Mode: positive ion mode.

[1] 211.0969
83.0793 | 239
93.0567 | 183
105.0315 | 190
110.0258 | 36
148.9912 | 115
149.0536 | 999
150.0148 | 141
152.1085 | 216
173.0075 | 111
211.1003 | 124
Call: Composition C11H15O4+; not identified further. A better scan would help confirm this. Much of the strong signal is not assigned to this ion. Observed at 435 s.

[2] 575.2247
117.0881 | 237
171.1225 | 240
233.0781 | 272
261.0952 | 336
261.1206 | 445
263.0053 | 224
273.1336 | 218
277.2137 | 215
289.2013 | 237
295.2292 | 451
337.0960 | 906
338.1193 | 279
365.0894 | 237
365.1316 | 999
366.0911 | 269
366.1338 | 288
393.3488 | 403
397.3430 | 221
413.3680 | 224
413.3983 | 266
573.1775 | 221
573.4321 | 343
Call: Tentative composition C31H36NaO9+. A better scan would help confirm this. Much of the strong signal is not assigned to this ion. Observed at 436 s.

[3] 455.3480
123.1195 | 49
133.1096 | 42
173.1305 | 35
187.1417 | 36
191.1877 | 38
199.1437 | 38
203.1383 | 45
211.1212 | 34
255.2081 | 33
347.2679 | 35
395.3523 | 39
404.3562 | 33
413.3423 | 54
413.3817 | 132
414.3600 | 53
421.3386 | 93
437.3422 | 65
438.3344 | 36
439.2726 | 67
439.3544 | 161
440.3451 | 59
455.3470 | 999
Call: Tentative composition C30H47O3+. A better scan would help confirm this. Observed at 437 s.

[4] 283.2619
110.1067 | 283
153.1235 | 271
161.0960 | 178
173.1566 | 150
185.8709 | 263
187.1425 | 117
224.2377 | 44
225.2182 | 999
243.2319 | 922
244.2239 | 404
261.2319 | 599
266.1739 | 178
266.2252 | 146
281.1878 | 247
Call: Tentative composition C18H35O2+. A better scan would help confirm this. Much of the strong signal is not assigned to this ion. Observed at 438 s.

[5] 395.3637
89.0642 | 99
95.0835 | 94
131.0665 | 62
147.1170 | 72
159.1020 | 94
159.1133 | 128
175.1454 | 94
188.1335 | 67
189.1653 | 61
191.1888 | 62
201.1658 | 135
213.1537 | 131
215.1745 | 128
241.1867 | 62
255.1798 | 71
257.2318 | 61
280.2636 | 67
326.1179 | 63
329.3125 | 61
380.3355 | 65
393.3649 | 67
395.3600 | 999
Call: Tentative formulas, best first: C24H47N2O2+ 0.10. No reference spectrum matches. Observed at 438 s.

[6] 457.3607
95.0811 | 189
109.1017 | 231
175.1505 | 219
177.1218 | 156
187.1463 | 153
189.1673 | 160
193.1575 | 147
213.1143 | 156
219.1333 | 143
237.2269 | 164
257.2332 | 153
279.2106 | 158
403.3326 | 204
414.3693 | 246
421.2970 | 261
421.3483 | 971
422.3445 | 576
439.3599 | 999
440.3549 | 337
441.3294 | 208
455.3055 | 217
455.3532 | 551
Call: Losses from the precursor: 3 H2O to 403.3326. By mass alone: 109.1017 C8H13+. No confident formula. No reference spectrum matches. Observed at 438 s.

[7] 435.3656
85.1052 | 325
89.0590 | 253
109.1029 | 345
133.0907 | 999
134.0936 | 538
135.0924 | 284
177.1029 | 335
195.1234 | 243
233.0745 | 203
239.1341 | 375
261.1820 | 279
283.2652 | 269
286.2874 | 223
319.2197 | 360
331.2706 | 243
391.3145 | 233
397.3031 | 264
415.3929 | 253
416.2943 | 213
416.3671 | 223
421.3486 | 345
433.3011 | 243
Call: Tentative composition C24H51O6+. This spectrum alone may not be enough to confirm it. Observed at 440 s.

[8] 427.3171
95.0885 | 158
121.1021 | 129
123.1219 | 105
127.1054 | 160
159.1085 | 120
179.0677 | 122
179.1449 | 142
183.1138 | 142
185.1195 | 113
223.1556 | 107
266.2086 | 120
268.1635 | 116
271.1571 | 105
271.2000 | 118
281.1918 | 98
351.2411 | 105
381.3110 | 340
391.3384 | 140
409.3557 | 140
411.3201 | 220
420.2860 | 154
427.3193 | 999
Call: Tentative composition C28H43O3+. A better scan would help confirm this. Much of the strong signal is not assigned to this ion. Observed at 440 s.

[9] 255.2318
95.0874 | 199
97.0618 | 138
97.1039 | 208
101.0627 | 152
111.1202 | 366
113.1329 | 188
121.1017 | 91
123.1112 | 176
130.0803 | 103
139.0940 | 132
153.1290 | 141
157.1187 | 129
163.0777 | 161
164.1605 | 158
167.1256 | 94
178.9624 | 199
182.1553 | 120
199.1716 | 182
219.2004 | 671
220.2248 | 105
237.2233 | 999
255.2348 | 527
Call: Likely the lipid FA 16:1 (C16H30O2, [M+H]+). Much of the strong signal is not assigned to this ion. Observed at 443 s.

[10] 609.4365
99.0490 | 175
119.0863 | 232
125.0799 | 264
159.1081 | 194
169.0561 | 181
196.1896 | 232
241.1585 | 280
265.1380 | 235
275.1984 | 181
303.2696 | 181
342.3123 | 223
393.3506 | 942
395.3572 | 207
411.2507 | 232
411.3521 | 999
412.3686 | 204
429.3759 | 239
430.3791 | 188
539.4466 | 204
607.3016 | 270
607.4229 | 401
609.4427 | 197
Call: Tentative composition C35H61O8+. A better scan would help confirm this. Much of the strong signal is not assigned to this ion. Observed at 443 s.

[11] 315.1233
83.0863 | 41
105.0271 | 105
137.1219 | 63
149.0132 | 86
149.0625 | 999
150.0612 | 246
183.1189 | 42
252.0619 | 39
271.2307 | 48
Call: Tentative composition C18H19O5+. A better scan would help confirm this. Much of the strong signal is not assigned to this ion. Observed at 447 s.

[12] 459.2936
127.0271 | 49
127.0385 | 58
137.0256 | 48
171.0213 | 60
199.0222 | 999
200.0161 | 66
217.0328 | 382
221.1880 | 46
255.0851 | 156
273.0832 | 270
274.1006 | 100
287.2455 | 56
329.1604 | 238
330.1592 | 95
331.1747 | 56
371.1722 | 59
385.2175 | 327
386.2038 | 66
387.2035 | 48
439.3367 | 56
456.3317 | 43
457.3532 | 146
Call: Tentative composition C24H43O8+. (p = 0.69). Observed at 447 s.
Ranked candidates for C24H42O8 [M+H]+: tetratert-butyl butane-1,2,3,4-tetracarboxylate, CC(C)(C)OC(=O)CC(C(=O)OC(C)(C)C)C(CC(=O)OC(C)(C)C)C(=O)OC(C)(C)C (7%); tetratert-butyl butane-1,1,4,4-tetracarboxylate, CC(C)(C)OC(=O)C(CCC(C(=O)OC(C)(C)C)C(=O)OC(C)(C)C)C(=O)OC(C)(C)C (7%); tetrabutyl butane-1,2,2,4-tetracarboxylate, CCCCOC(=O)CCC(CC(=O)OCCCC)(C(=O)OCCCC)C(=O)OCCCC (7%); something else (79%)
Peak formulas, by exact mass: 127.0385: C6H7O3+; 199.0222: C8H7O6+; 217.0328: C8H9O7+; 221.1880: C15H25O+; 329.1604: C16H25O7+; 331.1747: C16H27O7+; 387.2035: C19H31O8+

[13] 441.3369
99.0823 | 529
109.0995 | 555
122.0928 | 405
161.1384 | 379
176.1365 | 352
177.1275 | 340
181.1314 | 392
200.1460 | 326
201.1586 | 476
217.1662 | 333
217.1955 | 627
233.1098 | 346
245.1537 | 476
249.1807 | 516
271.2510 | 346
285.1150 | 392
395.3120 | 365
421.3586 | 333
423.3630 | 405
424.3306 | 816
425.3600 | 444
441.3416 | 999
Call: Tentative composition C29H45O3+. Much of the strong signal is not assigned to this ion. Observed at 449 s.

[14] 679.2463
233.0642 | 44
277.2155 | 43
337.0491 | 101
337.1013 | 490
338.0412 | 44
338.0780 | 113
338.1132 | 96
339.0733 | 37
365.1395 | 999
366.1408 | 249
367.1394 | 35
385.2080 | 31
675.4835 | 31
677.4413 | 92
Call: Tentative formulas, best first: C29H43O18+ 0.16. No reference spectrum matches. Observed at 450 s.

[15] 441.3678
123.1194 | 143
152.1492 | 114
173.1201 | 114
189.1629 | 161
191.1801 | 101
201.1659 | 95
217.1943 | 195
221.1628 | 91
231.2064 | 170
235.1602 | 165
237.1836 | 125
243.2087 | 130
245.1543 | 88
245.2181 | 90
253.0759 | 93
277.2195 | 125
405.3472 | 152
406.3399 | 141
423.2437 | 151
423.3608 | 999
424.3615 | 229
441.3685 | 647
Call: Composition C30H49O2+; not identified further. A better scan would help confirm this. (p = 0.96). Observed at 452 s.
Peak formulas, by exact mass: 189.1629: C14H21+; 191.1801: C14H23+; 201.1659: C15H21+; 217.1943: C16H25+; 237.1836: C15H25O2+; 243.2087: C18H27+; 245.1543: C16H21O2+; 423.3608: C30H47O+; 441.3685: C30H49O2+ (precursor)

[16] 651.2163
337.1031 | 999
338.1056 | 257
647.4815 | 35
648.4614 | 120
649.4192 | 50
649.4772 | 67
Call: Composition C36H36NaO10+; not identified further. A better scan would help confirm this. (p = 0.95). Observed at 454 s.

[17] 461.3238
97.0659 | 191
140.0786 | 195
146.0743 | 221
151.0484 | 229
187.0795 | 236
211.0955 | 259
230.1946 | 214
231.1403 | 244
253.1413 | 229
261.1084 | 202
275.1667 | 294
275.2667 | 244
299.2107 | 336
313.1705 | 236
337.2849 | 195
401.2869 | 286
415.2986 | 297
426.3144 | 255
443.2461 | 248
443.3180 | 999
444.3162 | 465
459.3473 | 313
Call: Tentative composition C28H45O5+. A better scan would help confirm this. Much of the strong signal is not assigned to this ion. Observed at 454 s.

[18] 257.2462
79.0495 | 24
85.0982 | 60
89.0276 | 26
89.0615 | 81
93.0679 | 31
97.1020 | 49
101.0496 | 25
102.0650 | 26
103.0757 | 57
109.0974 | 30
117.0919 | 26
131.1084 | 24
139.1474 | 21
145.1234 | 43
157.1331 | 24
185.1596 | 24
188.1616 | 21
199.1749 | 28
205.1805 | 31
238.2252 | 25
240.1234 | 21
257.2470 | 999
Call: Composition C16H33O2+; not identified further. Observed at 455 s.

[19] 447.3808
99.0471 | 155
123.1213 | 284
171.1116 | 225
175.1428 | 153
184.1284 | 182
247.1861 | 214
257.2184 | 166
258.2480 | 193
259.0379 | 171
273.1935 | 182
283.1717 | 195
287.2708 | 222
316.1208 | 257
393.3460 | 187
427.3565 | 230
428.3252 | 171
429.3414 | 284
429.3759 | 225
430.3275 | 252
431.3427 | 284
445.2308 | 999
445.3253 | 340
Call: Tentative composition C29H51O3+. A better scan would help confirm this. Much of the strong signal is not assigned to this ion. Observed at 456 s.

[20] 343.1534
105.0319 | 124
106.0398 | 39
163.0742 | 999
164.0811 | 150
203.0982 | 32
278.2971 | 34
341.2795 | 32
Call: Tentatively Di(propylene glycol) dibenzoate, CC(COCC(C)OC(=O)c1ccccc1)OC(=O)c1ccccc1 (C20H22O5, [M+H]+). A better scan would help confirm this. (p = 0.59). Observed at 457 s.
Ranked candidates for C20H22O5 [M+H]+: Di(propylene glycol) dibenzoate, CC(COCC(C)OC(=O)c1ccccc1)OC(=O)c1ccccc1 (59%); 2-(2-benzoyloxypropoxy)propyl benzoate, CC(COC(=O)c1ccccc1)OCC(C)OC(=O)c1ccccc1 (8%); 3-(3-benzoyloxypropoxy)propyl benzoate, O=C(OCCCOCCCOC(=O)c1ccccc1)c1ccccc1 (6%); something else (27%)
Peak formulas, by exact mass: 105.0319: C7H5O+; 163.0742: C10H11O2+

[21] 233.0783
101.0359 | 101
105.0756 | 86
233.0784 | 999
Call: Likely formula C11H14O4 ([M+Na]+, ion C11H14NaO4+). This ion alone may not settle the call. (p = 0.82). Observed at 457 s.

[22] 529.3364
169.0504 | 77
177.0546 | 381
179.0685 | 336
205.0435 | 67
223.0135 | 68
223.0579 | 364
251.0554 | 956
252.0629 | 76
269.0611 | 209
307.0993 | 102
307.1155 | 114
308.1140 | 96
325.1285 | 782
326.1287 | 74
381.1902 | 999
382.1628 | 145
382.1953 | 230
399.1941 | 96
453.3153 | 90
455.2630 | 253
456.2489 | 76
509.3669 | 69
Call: Tentative composition C28H49O9+. Observed at 458 s.

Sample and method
Species: Homo sapiens
Mass spectrometer: maXis
Run details: method: reverse phase C18, positive ESI, maXis II; treatment: decomposition of donor body outdoors; clinical group: deceased; extract: 80% methanol; material: skin swab
Title: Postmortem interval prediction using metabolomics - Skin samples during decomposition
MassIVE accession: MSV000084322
